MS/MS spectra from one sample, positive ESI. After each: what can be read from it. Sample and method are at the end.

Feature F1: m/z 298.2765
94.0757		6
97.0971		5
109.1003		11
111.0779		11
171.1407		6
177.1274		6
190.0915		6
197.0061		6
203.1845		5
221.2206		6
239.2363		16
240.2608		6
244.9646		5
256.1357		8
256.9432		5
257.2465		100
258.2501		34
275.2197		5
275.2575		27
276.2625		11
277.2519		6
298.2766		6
Ion formula probably C18H36NO2+. A better scan would help confirm this. Confidence 0.72. Retention 1.9 min.

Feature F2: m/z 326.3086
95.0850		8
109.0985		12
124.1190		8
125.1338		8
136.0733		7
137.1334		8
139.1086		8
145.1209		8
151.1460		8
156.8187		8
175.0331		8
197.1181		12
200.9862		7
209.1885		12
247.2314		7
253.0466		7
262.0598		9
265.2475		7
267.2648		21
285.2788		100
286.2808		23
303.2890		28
Main product ions: 285.2788 C18H37O2+, 267.2648 C18H35O+, 209.1885 C14H25O+. Ion formula probably C20H40NO2+. Confidence 0.69. Retention 2.3 min.

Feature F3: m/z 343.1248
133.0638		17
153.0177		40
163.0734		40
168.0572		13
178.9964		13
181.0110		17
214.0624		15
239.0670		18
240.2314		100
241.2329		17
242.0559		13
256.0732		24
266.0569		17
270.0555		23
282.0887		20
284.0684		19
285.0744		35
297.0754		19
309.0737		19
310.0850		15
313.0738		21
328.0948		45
Likely calcium adduct ion: CaC18H23O4+. Confidence 0.66. Retention 4.7 min.

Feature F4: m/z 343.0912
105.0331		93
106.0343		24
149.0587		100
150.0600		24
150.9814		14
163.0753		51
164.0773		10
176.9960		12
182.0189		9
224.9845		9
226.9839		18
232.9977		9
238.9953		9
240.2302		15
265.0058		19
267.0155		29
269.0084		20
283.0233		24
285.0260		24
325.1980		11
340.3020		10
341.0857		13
Likely calcium adduct ion: CaC16H19N2O4+. Confidence 0.53. Retention 5.4 min.

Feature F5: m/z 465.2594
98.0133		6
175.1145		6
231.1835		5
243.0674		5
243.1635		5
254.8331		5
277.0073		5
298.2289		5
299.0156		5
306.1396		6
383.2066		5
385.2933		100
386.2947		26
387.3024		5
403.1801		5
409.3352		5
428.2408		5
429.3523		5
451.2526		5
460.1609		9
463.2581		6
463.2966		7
Neutral losses: HPO3 to 385.2933. [M+Na]+ of C20H43O8P; a weak lead is CCCCCCCCCCCCOCCOCCOCCOCCOP(=O)(O)O or something close to it. Another ion of the same compound would help confirm this. Confidence 0.60. Retention 6.4 min.

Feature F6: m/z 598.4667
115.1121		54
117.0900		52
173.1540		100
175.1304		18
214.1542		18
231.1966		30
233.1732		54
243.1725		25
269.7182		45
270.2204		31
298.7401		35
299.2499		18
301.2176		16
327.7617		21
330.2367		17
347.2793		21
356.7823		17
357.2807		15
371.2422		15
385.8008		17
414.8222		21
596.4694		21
Ion formula probably C32H65NNaO7+. Another ion of the same compound would help confirm this. Confidence 0.85. Retention 9.5 min.

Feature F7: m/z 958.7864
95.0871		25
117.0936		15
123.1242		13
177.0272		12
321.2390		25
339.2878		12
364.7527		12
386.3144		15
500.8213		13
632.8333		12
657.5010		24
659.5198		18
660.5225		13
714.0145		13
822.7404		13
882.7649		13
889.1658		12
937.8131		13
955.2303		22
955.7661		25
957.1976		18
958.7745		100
Ion formula probably C62H104NO6+. Retention 9.9 min.

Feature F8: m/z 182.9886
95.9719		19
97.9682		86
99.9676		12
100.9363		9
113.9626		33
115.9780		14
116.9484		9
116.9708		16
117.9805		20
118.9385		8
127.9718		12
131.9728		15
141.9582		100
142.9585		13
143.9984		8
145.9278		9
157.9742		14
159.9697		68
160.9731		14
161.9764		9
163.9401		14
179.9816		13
Reads as inorganic or metal-containing ion. Confidence 0.80. Retention 10.0 min.

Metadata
Species: Homo sapiens
Instrument: maXis
Sample metadata: material: skin swab
Title: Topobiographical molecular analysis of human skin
